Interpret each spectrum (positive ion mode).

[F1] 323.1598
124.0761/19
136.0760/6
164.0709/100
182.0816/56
Ion formula probably C16H23N2O5+. Confidence 0.51. Retention 10.1 min.
Peak formulas, by exact mass: 124.0761 C7H10NO+; 136.0760 C8H10NO+; 164.0709 C9H10NO2+; 182.0816 C9H12NO3+

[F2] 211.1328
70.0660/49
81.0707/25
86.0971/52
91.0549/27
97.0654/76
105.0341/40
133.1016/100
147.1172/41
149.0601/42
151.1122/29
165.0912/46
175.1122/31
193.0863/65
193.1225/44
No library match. No formula scored well. Neutral losses: H2O to 193.1225, 2 H2O to 175.1122, C2H6O to 165.0912, CH2O2 + H2O to 147.1172. By mass alone: 147.1172 C11H15+, 133.1016 C10H13+, 97.0654 C6H9O+, 91.0549 C7H7+, 86.0971 C5H12N+, 81.0707 C6H9+. Retention 10.5 min.

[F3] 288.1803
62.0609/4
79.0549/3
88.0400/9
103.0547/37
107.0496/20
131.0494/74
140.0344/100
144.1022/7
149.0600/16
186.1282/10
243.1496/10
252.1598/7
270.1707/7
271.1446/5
C14H26NO5+; most likely C14H25NO5 as [M+H]+. No structure assigned. A better scan would help confirm this. Confidence 0.72. Retention 10.3 min.
Peak formulas, by exact mass: 62.0609 C2H8NO+; 88.0400 C3H6NO2+; 103.0547 C8H7+; 107.0496 C7H7O+; 131.0494 C9H7O+; 140.0344 C6H6NO3+; 144.1022 C7H14NO2+; 149.0600 C9H9O2+; 186.1282 C13H16N+; 252.1598 C14H22NO3+; 270.1707 C14H24NO4+
Chance of each structure for C14H25NO5 [M+H]+: O=C(O)CCCCCCCC(=O)CCC(=O)NCCO 12%; none of these 88%

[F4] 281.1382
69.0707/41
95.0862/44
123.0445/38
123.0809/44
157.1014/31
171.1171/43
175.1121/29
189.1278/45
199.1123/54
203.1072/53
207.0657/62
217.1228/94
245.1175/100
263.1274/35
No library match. No formula scored well. Neutral losses: H2O to 263.1274, 2 H2O to 245.1175, CH2O2 + H2O to 217.1228. By mass alone: 171.1171 C13H15+, 157.1014 C12H13+, 95.0862 C7H11+, 69.0707 C5H9+. Retention 10.3 min.

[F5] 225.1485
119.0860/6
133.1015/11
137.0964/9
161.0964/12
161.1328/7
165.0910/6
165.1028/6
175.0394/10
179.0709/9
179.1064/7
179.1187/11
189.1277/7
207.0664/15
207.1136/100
The ion is C13H21O3+. A better scan would help confirm this. Much of the strong signal is not assigned to this ion. Retention 10.7 min.

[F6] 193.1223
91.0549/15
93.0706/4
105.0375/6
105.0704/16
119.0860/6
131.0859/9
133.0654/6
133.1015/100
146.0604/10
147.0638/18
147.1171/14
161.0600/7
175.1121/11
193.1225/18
[M+H-H2O]+ of C12H18O3, probably Jasmonic acid, CCC=CCC1C(=O)CCC1CC(=O)O. Confidence 0.74. Retention 10.4 min.
Peak formulas, by exact mass: 91.0549 C7H7+; 93.0706 C7H9+; 105.0704 C8H9+; 119.0860 C9H11+; 131.0859 C10H11+; 133.0654 C9H9O+; 133.1015 C10H13+; 147.1171 C11H15+; 175.1121 C12H15O+; 193.1225 C12H17O2+ (precursor)
Chance of each structure for C12H18O3 [M+H-H2O]+: Jasmonic acid, CCC=CCC1C(=O)CCC1CC(=O)O 74%; none of these 26%

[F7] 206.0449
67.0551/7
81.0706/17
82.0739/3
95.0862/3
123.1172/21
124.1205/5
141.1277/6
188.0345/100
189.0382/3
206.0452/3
C10H8NO4+; most likely C10H7NO4 as [M+H]+. No structure assigned. Confidence 0.74. Retention 10.7 min.
Peak formulas, by exact mass: 188.0345 C10H6NO3+; 206.0452 C10H8NO4+ (precursor)

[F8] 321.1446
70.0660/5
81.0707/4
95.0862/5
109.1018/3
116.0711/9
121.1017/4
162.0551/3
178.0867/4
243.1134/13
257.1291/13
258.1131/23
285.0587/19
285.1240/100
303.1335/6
C16H21N2O5+; most likely C16H20N2O5 as [M+H]+. No structure assigned. Confidence 0.85. Retention 10.7 min.
Peak formulas, by exact mass: 70.0660 C4H8N+; 95.0862 C7H11+; 116.0711 C5H10NO2+; 178.0867 C10H12NO2+; 243.1134 C14H15N2O2+; 257.1291 C15H17N2O2+; 258.1131 C15H16NO3+; 285.1240 C16H17N2O3+

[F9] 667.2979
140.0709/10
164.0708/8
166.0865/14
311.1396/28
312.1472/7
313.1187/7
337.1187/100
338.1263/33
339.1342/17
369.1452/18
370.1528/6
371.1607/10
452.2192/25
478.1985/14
C34H43N4O10+; most likely C34H42N4O10 as [M+H]+. No structure assigned. Confidence 0.70. Retention 10.6 min.
Peak formulas, by exact mass: 140.0709 C7H10NO2+; 164.0708 C9H10NO2+; 166.0865 C9H12NO2+; 311.1396 C18H19N2O3+; 312.1472 C15H22NO6+; 313.1187 C17H17N2O4+; 337.1187 C19H17N2O4+; 338.1263 C16H20NO7+; 339.1342 C19H19N2O4+; 369.1452 C20H21N2O5+; 370.1528 C17H24NO8+; 371.1607 C20H23N2O5+; 452.2192 C25H30N3O5+; 478.1985 C26H28N3O6+

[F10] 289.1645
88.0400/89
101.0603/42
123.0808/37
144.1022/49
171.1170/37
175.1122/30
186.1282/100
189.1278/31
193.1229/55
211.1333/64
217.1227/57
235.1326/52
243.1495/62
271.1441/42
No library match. No formula scored well. Neutral losses: 3 H2O to 235.1326. By mass alone: 101.0603 C5H9O2+, 88.0400 C3H6NO2+. Retention 10.5 min.

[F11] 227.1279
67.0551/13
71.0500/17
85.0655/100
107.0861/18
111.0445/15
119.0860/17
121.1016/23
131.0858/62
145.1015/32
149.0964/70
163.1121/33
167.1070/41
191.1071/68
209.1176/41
Likely 12-hydroxyjasmonic acid, O=C(O)CC1CCC(=O)C1CC=CCCO or a close isomer (C12H18O4, [M+H]+). Confidence 0.83. Retention 10.1 min.
Peak formulas, by exact mass: 67.0551 C5H7+; 71.0500 C4H7O+; 85.0655 C5H9O+; 107.0861 C8H11+; 111.0445 C6H7O2+; 119.0860 C9H11+; 121.1016 C9H13+; 131.0858 C10H11+; 145.1015 C11H13+; 149.0964 C10H13O+; 163.1121 C11H15O+; 167.1070 C10H15O2+; 191.1071 C12H15O2+; 209.1176 C12H17O3+
Chance of each structure for C12H18O4 [M+H]+: 12-hydroxyjasmonic acid, O=C(O)CC1CCC(=O)C1CC=CCCO 44%; 5-[2-(5-acetyloxolan-2-yl)ethyl]oxolan-2-one, CC(=O)C1CCC(CCC2CCC(=O)O2)O1 3%; none of these 53%

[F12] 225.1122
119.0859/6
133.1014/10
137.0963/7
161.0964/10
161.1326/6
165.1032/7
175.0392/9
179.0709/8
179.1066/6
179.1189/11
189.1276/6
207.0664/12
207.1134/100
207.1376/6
Ion formula probably C12H17O4+. Much of the strong signal is not assigned to this ion. Retention 10.7 min.

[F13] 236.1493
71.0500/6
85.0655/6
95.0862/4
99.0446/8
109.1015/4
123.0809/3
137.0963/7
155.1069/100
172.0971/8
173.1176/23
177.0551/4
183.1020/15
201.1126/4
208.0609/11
Ion formula probably C10H22NO5+. Confidence 0.69. Retention 10.4 min.
Peak formulas, by exact mass: 71.0500 C4H7O+; 85.0655 C5H9O+; 95.0862 C7H11+; 99.0446 C5H7O2+; 137.0963 C9H13O+; 155.1069 C9H15O2+; 172.0971 C8H14NO3+; 173.1176 C9H17O3+; 183.1020 C10H15O3+

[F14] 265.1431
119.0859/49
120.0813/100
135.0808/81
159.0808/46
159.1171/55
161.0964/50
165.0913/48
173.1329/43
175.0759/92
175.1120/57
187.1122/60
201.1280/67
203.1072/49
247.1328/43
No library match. No formula scored well. Neutral losses: H2O to 247.1328, CH2O2 + H2O to 201.1280, C6H10O4 to 119.0859. By mass alone: 173.1329 C13H17+, 159.1171 C12H15+, 120.0813 C8H10N+, 119.0859 C9H11+. Retention 10.2 min.

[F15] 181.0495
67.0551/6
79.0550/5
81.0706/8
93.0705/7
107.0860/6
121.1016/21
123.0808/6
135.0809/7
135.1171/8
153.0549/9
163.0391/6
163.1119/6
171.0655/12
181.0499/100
The ion is C9H9O4+. Confidence 0.99. Retention 10.0 min.
Peak formulas, by exact mass: 67.0551 C5H7+; 79.0550 C6H7+; 81.0706 C6H9+; 93.0705 C7H9+; 153.0549 C8H9O3+; 163.0391 C9H7O3+; 181.0499 C9H9O4+ (precursor)

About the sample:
Species: Mus musculus
Mass spectrometer: Q-Exactive
Study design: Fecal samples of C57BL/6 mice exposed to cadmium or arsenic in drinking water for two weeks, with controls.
Time: 2 weeks exposure
Strain: C57BL/6
Medium: drinking water
Material: feces
Method: nanoLC Q-Exactive positive DDA
Project: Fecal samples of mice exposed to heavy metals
